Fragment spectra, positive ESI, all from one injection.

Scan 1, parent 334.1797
	86.0967:1000 [C5H12N+]
	157.1338:793 [C8H17N2O+]
	72.0812:193 [C4H10N+]
	185.1286:85 [C9H17N2O2+]
	70.0654:81 [C4H8N+]
	84.0812:61 [C5H10N+]
	104.0527:59 [C4H10NS+]
	132.0810:53 [C9H10N+]
-> Tentatively Ala-Leu-Met, CSCCC(NC(=O)C(CC(C)C)NC(=O)C(C)N)C(=O)O or a related isomer (C14H27N3O4S, [M+H]+). RT = 104 s.
Ranked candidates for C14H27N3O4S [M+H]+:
  Ala-Leu-Met, CSCCC(NC(=O)C(CC(C)C)NC(=O)C(C)N)C(=O)O: 20%
  Ala-Ile-Met, CCC(C)C(NC(=O)C(C)N)C(=O)NC(CCSC)C(=O)O: 12%
  other: 68%

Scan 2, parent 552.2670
	129.1024:1000 [C6H13N2O+]
	84.0809:383 [C5H10N+]
	70.0656:249 [C4H8N+]
	102.0551:235 [C4H8NO2+]
	240.1340:231 [C11H18N3O3+]
	552.2676:117 [C25H38N5O9+ (precursor)]
	84.0445:86 [C4H6NO+]
	110.0715:81 [C5H8N3+]
	86.0969:80 [C5H12N+]
	72.0814:77 [C4H10N+]
	223.9758:58
	438.7820:52
	57.8891:38
-> Likely formula C25H37N5O9 ([M+H]+, ion C25H38N5O9+). Class: Polypeptides. This scan alone may not settle the call. RT = 121 s.
Ranked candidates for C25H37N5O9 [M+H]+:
  CC(O)C(NC(=O)C(NC(=O)C1CCCN1C(=O)C(Cc1ccccc1)NC(=O)C(N)CO)C(C)O)C(=O)O (in silico): 15%
  other: 85%

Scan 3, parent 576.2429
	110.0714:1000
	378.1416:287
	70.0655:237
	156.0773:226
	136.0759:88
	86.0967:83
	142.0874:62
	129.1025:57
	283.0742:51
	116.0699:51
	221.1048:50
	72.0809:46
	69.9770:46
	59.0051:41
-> Low-mass fragments fit 156.0773 C6H10N3O2+, 136.0759 C8H10NO+, 129.1025 C6H13N2O+, 110.0714 C5H8N3+, 86.0967 C5H12N+, 70.0655 C4H8N+. Possible markers: 110.0714 (histidine immonium), 70.0655 (proline immonium). RT = 118 s

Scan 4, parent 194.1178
	194.1178:1000 [C11H16NO2+ (precursor)]
	135.0441:542 [C8H7O2+ (C3H9N lost)]
	188.9247:232
	58.0656:174 [C3H8N+]
	170.9144:60
	107.0490:42 [C7H7O+ (C4H9NO lost)]
-> Tentatively (4-carboxyphenyl)methyl-trimethylazanium, C[N+](C)(C)Cc1ccc(C(=O)O)cc1 or a related isomer (C11H16NO2, [M]+). Class: Benzene and substituted derivatives. RT = 88 s.
Ranked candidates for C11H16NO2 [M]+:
  (4-carboxyphenyl)methyl-trimethylazanium, C[N+](C)(C)Cc1ccc(C(=O)O)cc1: 43%
  (3-carboxyphenyl)methyl-trimethylazanium, C[N+](C)(C)Cc1cccc(C(=O)O)c1: 3%
  other: 54%

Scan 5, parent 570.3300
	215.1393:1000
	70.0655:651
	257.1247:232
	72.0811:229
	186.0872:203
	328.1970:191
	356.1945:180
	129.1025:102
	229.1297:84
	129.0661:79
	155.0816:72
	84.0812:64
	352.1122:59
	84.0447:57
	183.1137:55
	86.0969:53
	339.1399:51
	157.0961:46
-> Low-mass fragments fit 155.0816 C7H11N2O2+, 129.1025 C6H13N2O+, 129.0661 C5H9N2O2+, 86.0969 C5H12N+, 84.0812 C5H10N+, 84.0447 C4H6NO+, 72.0811 C4H10N+, 70.0655 C4H8N+. Possible markers: 70.0655 (proline immonium). RT = 124 s

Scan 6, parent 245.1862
	86.0967:1000 [C5H12N+]
	85.0286:296 [C4H5O2+]
	70.0655:64 [C4H8N+]
	187.0973:48
	69.0703:48 [C5H9+]
	245.1870:39 [C12H25N2O3+ (precursor)]
	84.0447:21
	214.9419:20
-> Tentatively Leucylleucine, CC(C)CC(N)C(=O)NC(CC(C)C)C(=O)O or a related isomer (C12H24N2O3, [M+H]+). Class: Carboxylic acids and derivatives. RT = 79 s.
Ranked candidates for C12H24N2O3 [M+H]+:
  Leucylleucine, CC(C)CC(N)C(=O)NC(CC(C)C)C(=O)O: 55%
  H-Leu-Ile-OH, CCC(C)C(NC(=O)C(N)CC(C)C)C(=O)O: 5%
  H-Ile-Leu-OH, CCC(C)C(N)C(=O)NC(CC(C)C)C(=O)O: 4%
  Isoleucylisoleucine, CCC(C)C(N)C(=O)NC(C(=O)O)C(C)CC: 3%
  other: 33%

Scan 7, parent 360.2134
	86.0966:1000 [C5H12N+]
	72.0812:592 [C4H10N+]
	118.0863:464 [C5H12NO2+]
	70.0655:403 [C4H8N+]
	129.1024:346 [C6H13N2O+]
	197.1298:304
	215.1395:288 [C10H19N2O3+]
	84.0810:255 [C5H10N+]
	84.0446:253 [C4H6NO+]
	110.0714:172 [C5H8N3+]
	201.1235:93 [C9H17N2O3+]
	102.0550:83 [C4H8NO2+]
	120.0809:68 [C8H10N+]
	129.0663:59 [C5H9N2O2+]
	60.0451:58 [C2H6NO+]
	136.0753:52 [C8H10NO+]
	91.9263:49
	74.0607:47 [C3H8NO+]
-> Tentatively Glu-Ile-Val, CCC(C)C(NC(=O)C(N)CCC(=O)O)C(=O)NC(C(=O)O)C(C)C or a related isomer (C16H29N3O6, [M+H]+). RT = 122 s.
Ranked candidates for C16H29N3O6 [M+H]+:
  Glu-Ile-Val, CCC(C)C(NC(=O)C(N)CCC(=O)O)C(=O)NC(C(=O)O)C(C)C: 34%
  Glu-Leu-Val, CC(C)CC(NC(=O)C(N)CCC(=O)O)C(=O)NC(C(=O)O)C(C)C: 9%
  other: 57%

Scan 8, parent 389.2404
	86.0967:1000 [C5H12N+]
	72.0812:731 [C4H10N+]
	129.1025:333 [C6H13N2O+]
	70.0655:286 [C4H8N+]
	84.0809:249 [C5H10N+]
	143.1184:153 [C7H15N2O+]
	102.0552:146 [C4H8NO2+]
	84.0446:125 [C4H6NO+]
	241.0809:83
	219.1340:80 [C9H19N2O4+]
	180.7957:80
	377.2430:75
	106.0316:73
	331.3757:71
	211.9006:71
	264.0016:70
	132.1028:68 [C6H14NO2+]
	56.0197:52
-> Likely formula C17H32N4O6 ([M+H]+, ion C17H33N4O6+). RT = 73 s

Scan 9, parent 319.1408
	188.0710:1000 [C11H10NO2+]
	130.0653:462 [C9H8N+]
	285.0876:362
	243.0768:320 [C13H11N2O3+ (C2H8N2O lost)]
	302.1141:283 [C15H16N3O4+ (NH3 lost)]
	70.0655:243 [C4H8N+]
	146.0606:224 [C9H8NO+]
	205.0974:201 [C11H13N2O2+]
	159.0922:187 [C10H11N2+]
	87.0555:98 [C3H7N2O+]
	260.1029:93 [C13H14N3O3+ (C2H5NO lost)]
	86.0968:90 [C5H12N+]
	239.0823:82 [C14H11N2O2+ (CH8N2O2 lost)]
	120.0811:79 [C8H10N+]
	169.0762:68 [C11H9N2+]
	284.1047:67 [C15H14N3O3+ (H2O + NH3 lost)]
	172.0923:55
	263.9337:53
-> [M+H]+ of C15H18N4O4; probably Asn-Trp, NC(=O)CC(N)C(=O)NC(Cc1c[nH]c2ccccc12)C(=O)O or a near isomer. Class: Carboxylic acids and derivatives. RT = 74 s.
Ranked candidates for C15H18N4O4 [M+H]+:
  Asn-Trp, NC(=O)CC(N)C(=O)NC(Cc1c[nH]c2ccccc12)C(=O)O: 73%
  other: 27%

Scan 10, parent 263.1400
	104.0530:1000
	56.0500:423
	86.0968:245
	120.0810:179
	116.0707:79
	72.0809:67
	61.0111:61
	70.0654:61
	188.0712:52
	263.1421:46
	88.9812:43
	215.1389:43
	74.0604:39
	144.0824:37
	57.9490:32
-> Tentative composition C14H19N2O3+. This scan alone may not settle the call. Some main peaks are unassigned, so the spectrum may be mixed. RT = 87 s

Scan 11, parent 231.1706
	72.0812:1000 [C4H10N+]
	86.0967:325 [C5H12N+]
	192.9108:154
	84.9599:127
	70.0656:50 [C4H8N+]
	210.9222:46
	231.1715:36 [C11H23N2O3+ (precursor)]
	55.0548:31
	102.9703:27
	132.1022:27
	84.0810:27
	89.0266:23
	218.9279:23
	214.2305:23
	102.0555:22
-> Likely formula C11H22N2O3 ([M+H]+, ion C11H23N2O3+). Class: Carboxylic acids and derivatives. RT = 69 s.
Ranked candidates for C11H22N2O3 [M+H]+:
  Valylleucine, CC(C)CC(NC(=O)C(N)C(C)C)C(=O)O: 18%
  ValylIsoleucine, CCC(C)C(NC(=O)C(N)C(C)C)C(=O)O: 8%
  other: 74%

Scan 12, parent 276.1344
	188.0709:1000 [C11H10NO2+ (C3H8N2O lost)]
	205.0973:409 [C11H13N2O2+ (C3H5NO lost)]
	70.0655:200 [C4H8N+]
	146.0604:183 [C9H8NO+]
	226.8942:80
	129.1019:66 [C6H13N2O+]
	253.8829:65
	120.0809:58 [C8H10N+]
	84.0446:52 [C4H6NO+]
	144.0807:50 [C10H10N+]
	276.1329:48 [C14H18N3O3+ (precursor)]
	86.0969:45 [C5H12N+]
	130.0658:45 [C9H8N+]
	84.0810:43 [C5H10N+]
	132.0813:43 [C9H10N+]
	72.0813:42 [C4H10N+]
	99.0552:40
-> [M+H]+ of C14H17N3O3; probably Alanyl-tryptophan, CC(N)C(=O)NC(Cc1c[nH]c2ccccc12)C(=O)O or a near isomer. Class: Carboxylic acids and derivatives. RT = 82 s.
Ranked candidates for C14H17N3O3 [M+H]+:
  Alanyl-tryptophan, CC(N)C(=O)NC(Cc1c[nH]c2ccccc12)C(=O)O: 71%
  other: 29%

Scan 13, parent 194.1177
	194.1179:1000 [C11H16NO2+ (precursor)]
	135.0442:599 [C8H7O2+ (C3H9N lost)]
	58.0657:187 [C3H8N+]
	188.9250:123
	170.9141:16
-> Tentatively (4-carboxyphenyl)methyl-trimethylazanium, C[N+](C)(C)Cc1ccc(C(=O)O)cc1 (C11H16NO2, [M]+). RT = 123 s.
Ranked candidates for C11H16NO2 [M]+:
  (4-carboxyphenyl)methyl-trimethylazanium, C[N+](C)(C)Cc1ccc(C(=O)O)cc1: 57%
  (3-carboxyphenyl)methyl-trimethylazanium, C[N+](C)(C)Cc1cccc(C(=O)O)c1: 6%
  other: 37%

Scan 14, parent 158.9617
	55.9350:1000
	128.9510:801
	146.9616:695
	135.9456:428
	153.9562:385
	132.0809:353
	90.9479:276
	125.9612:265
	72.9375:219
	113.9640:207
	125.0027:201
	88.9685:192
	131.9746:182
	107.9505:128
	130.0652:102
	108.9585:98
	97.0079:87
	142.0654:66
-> Likely inorganic or metal-containing ion. RT = 60 s

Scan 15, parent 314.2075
	70.0656:1000 [C4H8N+]
	169.1337:591 [C9H17N2O+]
	197.1289:350 [C10H17N2O2+]
	86.0966:261 [C5H12N+]
	72.0810:177 [C4H10N+]
	215.1391:136 [C10H19N2O3+ (C5H9NO lost)]
	84.0811:81 [C5H10N+]
	314.2083:61 [C15H28N3O4+ (precursor)]
	84.0446:58 [C4H6NO+]
	217.1557:55 [C10H21N2O3+ (C5H7NO lost)]
	254.0449:40
	178.1358:38
	129.1028:37
	110.0706:33
	79.0456:33
	63.0141:33
	85.1030:31
	79.0249:31
-> Tentatively Pro-Val-Val, CC(C)C(NC(=O)C(NC(=O)C1CCCN1)C(C)C)C(=O)O or a related isomer (C15H27N3O4, [M+H]+). RT = 63 s.
Ranked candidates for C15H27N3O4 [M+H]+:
  Pro-Val-Val, CC(C)C(NC(=O)C(NC(=O)C1CCCN1)C(C)C)C(=O)O: 62%
  other: 38%

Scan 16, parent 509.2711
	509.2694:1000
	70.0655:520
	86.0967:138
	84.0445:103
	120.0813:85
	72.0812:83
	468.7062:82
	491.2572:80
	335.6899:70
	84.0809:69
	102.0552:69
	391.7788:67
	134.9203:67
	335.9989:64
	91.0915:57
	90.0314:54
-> Candidate ion formulas, none certain: C22H41N2O11+ (score 0.52, explains 60%). Top candidate: [M+H]+ of C22H40N2O11. If C22H41N2O11+: fragment formulas: 120.0813 C8H10N+, 102.0552 C4H8NO2+, 86.0967 C5H12N+, 84.0809 C5H10N+, 84.0445 C4H6NO+, 72.0812 C4H10N+, 70.0655 C4H8N+. RT = 119 s

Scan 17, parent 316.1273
	316.1274:1000 [C14H19N3NaO4+ (precursor)]
	72.0811:424 [C4H10N+]
	86.0967:384 [C5H12N+]
	84.0810:233 [C5H10N+]
	70.0655:220 [C4H8N+]
	129.1023:105 [C6H13N2O+]
	171.1490:95
	199.1434:68
	295.7317:66
	193.0854:62 [C11H13O3+]
	98.9050:57
	128.9236:54
	57.0781:44
-> Tentatively Phe-Gln, NC(=O)CCC(NC(=O)C(N)Cc1ccccc1)C(=O)O or a related isomer (C14H19N3O4, [M+Na]+). The call may need more than this one scan. RT = 99 s.
Ranked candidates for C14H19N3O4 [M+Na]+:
  Phe-Gln, NC(=O)CCC(NC(=O)C(N)Cc1ccccc1)C(=O)O: 51%
  other: 49%

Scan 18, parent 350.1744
	173.1285:1000 [C8H17N2O2+]
	86.0967:481 [C5H12N+]
	70.0654:480 [C4H8N+]
	72.0810:104 [C4H10N+]
	150.0586:98 [C5H12NO2S+]
	128.1069:79 [C7H14NO+]
	201.1225:73
	129.1018:69 [C6H13N2O+]
	245.9835:57
	78.9651:52
	221.7697:52
	60.0449:48 [C2H6NO+]
-> Likely formula C14H27N3O5S ([M+H]+, ion C14H28N3O5S+). Class: Carboxylic acids and derivatives. RT = 102 s.
Ranked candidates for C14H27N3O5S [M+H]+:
  Ser-Ile-Met, CCC(C)C(NC(=O)C(N)CO)C(=O)NC(CCSC)C(=O)O: 30%
  Ser-Leu-Met, CSCCC(NC(=O)C(CC(C)C)NC(=O)C(N)CO)C(=O)O: 16%
  other: 54%

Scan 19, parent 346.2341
	86.0967:1000 [C5H12N+]
	199.1809:326 [C11H23N2O+]
	70.0656:140 [C4H8N+]
	227.1755:93 [C12H23N2O2+]
	215.1395:83 [C10H19N2O3+]
	72.0812:36
	328.2234:30
	129.1025:29
	110.0709:26
	233.1489:25
	311.3608:23
	120.0660:22
-> Tentatively Leu-Leu-Thr, CC(C)CC(N)C(=O)NC(CC(C)C)C(=O)NC(C(=O)O)C(C)O or a related isomer (C16H31N3O5, [M+H]+). Class: Polypeptides. RT = 78 s

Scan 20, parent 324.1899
	324.1910:1000 [C14H27N3NaO4+ (precursor)]
	110.0715:507 [C5H8N3+]
	70.0656:402 [C4H8N+]
	235.1195:256
	129.1024:220 [C6H13N2O+]
	227.1149:214
	166.0616:201 [C7H8N3O2+]
	84.0811:164 [C5H10N+]
	86.0966:162 [C5H12N+]
	120.0810:154 [C8H10N+]
	147.1109:42
	166.0871:41 [C9H12NO2+]
	129.0443:39 [C8H5N2+]
	165.8443:38
	306.1573:38
	63.9332:37
-> Tentative composition C14H27N3NaO4+. May be an in-source fragment. RT = 69 s

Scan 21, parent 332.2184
	173.1288:1000 [C8H17N2O2+]
	201.1239:241 [C9H17N2O3+]
	187.1446:212 [C9H19N2O2+]
	101.0710:160 [C4H9N2O+]
	72.0811:155 [C4H10N+]
	86.0967:125 [C5H12N+]
	129.1023:109 [C6H13N2O+]
	84.0810:89 [C5H10N+]
	120.0809:86 [C8H10N+]
	74.0604:82 [C3H8NO+]
	128.1071:76 [C7H14NO+]
	84.0446:38
	70.0656:35
	140.8982:23
	215.1394:21
	174.1320:20
-> Likely formula C15H29N3O5 ([M+H]+, ion C15H30N3O5+). RT = 113 s.
Ranked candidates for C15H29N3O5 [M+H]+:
  Thr-Val-Leu, CC(C)CC(NC(=O)C(NC(=O)C(N)C(C)O)C(C)C)C(=O)O: 20%
  Thr-Val-Ile, CCC(C)C(NC(=O)C(NC(=O)C(N)C(C)O)C(C)C)C(=O)O: 14%
  other: 66%

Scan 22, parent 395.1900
	120.0810:1000 [C8H10N+]
	237.1237:151 [C12H17N2O3+]
	72.0811:132 [C4H10N+]
	249.1249:109 [C13H17N2O3+]
	70.0655:107 [C4H8N+]
	84.0811:69 [C5H10N+]
	136.0758:62 [C8H10NO+]
	86.0964:59 [C5H12N+]
	110.0714:48 [C5H8N3+]
	74.0602:46 [C3H8NO+]
	84.0448:43 [C4H6NO+]
	141.0662:42 [C6H9N2O2+]
	166.0860:36
	129.1021:35
	172.8085:35
	72.8850:31
	113.0711:28
	86.0603:27
-> Tentative composition C16H28N4NaO6+. Another ion of the same compound would help confirm this. RT = 61 s

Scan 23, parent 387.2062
	104.0531:1000 [C4H10NS+]
	70.0655:604 [C4H8N+]
	72.0812:515 [C4H10N+]
	86.0967:506 [C5H12N+]
	129.1027:434 [C6H13N2O+]
	84.0810:314 [C5H10N+]
	110.0716:220 [C5H8N3+]
	157.0976:205 [C7H13N2O2+]
	56.0499:149 [C3H6N+]
	84.0446:143 [C4H6NO+]
	88.0394:138 [C3H6NO2+]
	243.1174:138 [C11H19N2O2S+]
	288.1393:75
	74.0604:73 [C3H8NO+]
	175.1191:59 [C6H15N4O2+]
	130.0506:50 [C5H8NO3+]
	116.0705:47 [C5H10NO2+]
	148.8902:46
-> Tentative composition C17H31N4O4S+. Another ion of the same compound would help confirm this. RT = 125 s

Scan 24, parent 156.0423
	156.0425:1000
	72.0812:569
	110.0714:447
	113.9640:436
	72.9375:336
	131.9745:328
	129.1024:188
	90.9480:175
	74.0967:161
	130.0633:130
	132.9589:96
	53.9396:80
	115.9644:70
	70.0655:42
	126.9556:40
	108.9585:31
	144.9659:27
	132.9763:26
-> Likely inorganic or metal-containing ion. This scan alone may not settle the call. RT = 48 s

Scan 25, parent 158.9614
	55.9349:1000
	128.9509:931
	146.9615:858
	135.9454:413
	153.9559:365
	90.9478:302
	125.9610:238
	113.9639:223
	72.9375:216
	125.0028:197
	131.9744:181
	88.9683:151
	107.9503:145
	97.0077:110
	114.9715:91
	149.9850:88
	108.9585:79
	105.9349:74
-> Likely inorganic or metal-containing ion. RT = 91 s

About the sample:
Organism or sample type: Mus musculus
Instrument: Q Exactive
Study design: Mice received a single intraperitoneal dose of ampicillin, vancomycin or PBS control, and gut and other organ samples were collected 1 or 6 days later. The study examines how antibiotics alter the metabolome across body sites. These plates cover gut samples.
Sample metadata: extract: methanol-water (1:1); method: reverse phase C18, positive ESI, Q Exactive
Data set: ABX 3D Mouse Plates 1-16
Keywords: 3DMouse
Repository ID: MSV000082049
